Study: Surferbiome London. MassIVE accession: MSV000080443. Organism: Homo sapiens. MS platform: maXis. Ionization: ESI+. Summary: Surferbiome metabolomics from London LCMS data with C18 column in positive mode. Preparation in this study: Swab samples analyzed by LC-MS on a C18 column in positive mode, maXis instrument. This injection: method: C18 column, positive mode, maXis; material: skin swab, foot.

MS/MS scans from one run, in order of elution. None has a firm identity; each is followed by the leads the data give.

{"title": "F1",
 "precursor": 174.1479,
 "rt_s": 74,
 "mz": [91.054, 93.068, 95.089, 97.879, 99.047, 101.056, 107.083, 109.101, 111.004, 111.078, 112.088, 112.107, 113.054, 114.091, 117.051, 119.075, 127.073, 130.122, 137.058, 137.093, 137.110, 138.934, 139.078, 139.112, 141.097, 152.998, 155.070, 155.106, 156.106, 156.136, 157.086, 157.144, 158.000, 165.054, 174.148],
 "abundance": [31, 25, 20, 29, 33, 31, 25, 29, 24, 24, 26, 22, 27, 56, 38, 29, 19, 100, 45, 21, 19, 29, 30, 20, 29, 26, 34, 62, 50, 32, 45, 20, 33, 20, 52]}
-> Losses from the precursor: H2O to 156.136. No confident formula. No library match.

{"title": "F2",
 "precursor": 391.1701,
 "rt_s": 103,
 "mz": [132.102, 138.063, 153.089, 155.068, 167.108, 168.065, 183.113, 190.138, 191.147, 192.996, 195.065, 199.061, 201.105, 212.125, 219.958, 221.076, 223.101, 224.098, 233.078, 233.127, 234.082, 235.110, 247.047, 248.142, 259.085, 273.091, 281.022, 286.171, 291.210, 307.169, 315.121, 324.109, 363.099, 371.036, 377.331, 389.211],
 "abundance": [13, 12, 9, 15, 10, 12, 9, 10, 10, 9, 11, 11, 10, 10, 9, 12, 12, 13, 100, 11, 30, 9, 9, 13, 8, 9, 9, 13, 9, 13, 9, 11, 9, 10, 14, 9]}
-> Low-mass fragments fit 168.065 C8H10NO3+, 132.102 C6H14NO2+. No confident formula. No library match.

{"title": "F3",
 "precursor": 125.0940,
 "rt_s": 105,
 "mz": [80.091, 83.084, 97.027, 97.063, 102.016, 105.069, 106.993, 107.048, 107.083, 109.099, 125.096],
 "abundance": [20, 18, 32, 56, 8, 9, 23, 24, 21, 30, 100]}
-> Losses from the precursor: H2O to 107.083, C2H4 to 97.063, C2H2O to 83.084. No confident formula. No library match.

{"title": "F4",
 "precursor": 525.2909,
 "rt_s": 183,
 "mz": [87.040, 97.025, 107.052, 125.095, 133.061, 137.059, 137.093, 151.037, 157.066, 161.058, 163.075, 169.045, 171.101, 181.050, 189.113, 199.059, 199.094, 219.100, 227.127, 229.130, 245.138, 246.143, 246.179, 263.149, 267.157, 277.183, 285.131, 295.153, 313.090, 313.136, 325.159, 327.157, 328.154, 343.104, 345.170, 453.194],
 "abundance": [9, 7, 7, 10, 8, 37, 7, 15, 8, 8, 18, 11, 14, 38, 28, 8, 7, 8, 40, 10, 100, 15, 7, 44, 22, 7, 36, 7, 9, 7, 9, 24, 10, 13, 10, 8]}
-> Tentative composition C24H45O12+. This ion alone may not settle the call.
Fragment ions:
  125.095 C8H13O+
  137.059 C8H9O2+
  161.058 C10H9O2+
  163.075 C10H11O2+
  171.101 C9H15O3+
  181.050 C9H9O4+
  199.059 C9H11O5+
  219.100 C13H15O3+
  227.127 C12H19O4+
  245.138 C12H21O5+
  263.149 C12H23O6+
  267.157 C15H23O4+
  285.131 C14H21O6+
  453.194 C19H33O12+ (C5H12 lost)

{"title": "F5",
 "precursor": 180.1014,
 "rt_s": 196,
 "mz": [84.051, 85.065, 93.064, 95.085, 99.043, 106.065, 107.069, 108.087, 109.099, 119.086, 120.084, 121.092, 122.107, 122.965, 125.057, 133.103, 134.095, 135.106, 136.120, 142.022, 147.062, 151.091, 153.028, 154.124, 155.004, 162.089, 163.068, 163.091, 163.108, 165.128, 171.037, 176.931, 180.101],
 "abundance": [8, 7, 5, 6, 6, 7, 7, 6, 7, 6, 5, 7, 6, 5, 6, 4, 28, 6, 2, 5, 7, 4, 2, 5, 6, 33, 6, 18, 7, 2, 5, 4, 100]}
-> The ion is C10H14NO2+.

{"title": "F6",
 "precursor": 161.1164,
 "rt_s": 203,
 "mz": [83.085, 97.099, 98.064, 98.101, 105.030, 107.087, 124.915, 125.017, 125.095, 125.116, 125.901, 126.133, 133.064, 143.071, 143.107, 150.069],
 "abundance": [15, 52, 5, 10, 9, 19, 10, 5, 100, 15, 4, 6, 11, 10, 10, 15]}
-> Tentative composition C8H17O3+. This ion alone may not settle the call.

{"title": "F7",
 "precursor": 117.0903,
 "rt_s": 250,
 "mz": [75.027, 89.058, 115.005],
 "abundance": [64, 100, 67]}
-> Tentative composition C6H13O2+. Possibly formed in the source.

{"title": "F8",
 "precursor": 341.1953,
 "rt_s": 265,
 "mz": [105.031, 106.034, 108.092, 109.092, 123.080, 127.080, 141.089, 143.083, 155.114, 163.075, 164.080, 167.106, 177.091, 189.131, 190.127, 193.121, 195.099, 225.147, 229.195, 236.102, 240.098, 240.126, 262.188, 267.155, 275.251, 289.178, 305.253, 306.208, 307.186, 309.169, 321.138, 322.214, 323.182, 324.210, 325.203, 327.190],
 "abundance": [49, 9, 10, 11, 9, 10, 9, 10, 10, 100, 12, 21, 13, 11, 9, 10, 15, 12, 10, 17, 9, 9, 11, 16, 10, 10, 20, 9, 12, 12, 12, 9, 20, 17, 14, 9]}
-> Losses from the precursor: H2O to 323.182, CH4O to 309.169. Low-mass fragments fit 123.080 C8H11O+. No confident formula. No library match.

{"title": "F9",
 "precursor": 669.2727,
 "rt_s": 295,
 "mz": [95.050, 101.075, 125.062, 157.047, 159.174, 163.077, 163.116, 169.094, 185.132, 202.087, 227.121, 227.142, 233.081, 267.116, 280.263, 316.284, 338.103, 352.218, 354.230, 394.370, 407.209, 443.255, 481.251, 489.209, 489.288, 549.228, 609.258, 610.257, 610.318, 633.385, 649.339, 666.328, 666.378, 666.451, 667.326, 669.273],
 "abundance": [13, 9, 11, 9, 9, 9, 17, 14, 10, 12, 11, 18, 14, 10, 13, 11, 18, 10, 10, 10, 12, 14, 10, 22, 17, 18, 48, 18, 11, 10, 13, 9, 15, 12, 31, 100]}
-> Losses from the precursor: C6H12O6 to 489.209. Low-mass fragments fit 159.174 C10H23O+, 95.050 C6H7O+. No confident formula. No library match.

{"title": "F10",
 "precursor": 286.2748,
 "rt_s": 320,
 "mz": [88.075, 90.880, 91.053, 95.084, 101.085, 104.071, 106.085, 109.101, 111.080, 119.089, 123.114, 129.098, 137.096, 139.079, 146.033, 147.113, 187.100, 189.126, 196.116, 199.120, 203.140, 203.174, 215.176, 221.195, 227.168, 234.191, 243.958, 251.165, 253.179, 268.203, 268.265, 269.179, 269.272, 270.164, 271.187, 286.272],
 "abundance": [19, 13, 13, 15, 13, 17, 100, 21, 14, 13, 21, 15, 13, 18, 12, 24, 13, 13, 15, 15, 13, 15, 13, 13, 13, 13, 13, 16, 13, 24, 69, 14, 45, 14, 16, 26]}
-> The ion is C17H36NO2+. Some main peaks are unassigned, so the spectrum may be mixed.

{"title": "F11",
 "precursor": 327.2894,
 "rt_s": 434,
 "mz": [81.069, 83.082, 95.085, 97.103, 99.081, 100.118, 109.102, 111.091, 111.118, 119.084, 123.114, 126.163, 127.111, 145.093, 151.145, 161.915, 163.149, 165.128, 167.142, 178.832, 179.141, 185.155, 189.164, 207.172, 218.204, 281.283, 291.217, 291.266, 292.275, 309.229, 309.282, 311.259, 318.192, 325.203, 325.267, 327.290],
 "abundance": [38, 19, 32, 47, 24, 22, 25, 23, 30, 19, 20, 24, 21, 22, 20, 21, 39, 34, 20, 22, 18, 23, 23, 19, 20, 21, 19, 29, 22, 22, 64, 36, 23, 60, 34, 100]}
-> The ion is C20H39O3+.

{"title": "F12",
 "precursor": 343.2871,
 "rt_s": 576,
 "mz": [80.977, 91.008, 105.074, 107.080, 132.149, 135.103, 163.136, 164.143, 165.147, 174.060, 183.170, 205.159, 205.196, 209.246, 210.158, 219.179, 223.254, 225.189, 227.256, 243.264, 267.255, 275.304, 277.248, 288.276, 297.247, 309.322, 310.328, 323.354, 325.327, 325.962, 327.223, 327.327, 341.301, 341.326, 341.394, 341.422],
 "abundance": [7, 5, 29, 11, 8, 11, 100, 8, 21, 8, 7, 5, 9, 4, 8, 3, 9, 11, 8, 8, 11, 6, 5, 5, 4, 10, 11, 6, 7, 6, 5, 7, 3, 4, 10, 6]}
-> Low-mass fragments fit 164.143 C11H18N+, 132.149 C6H18N3+. No confident formula. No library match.
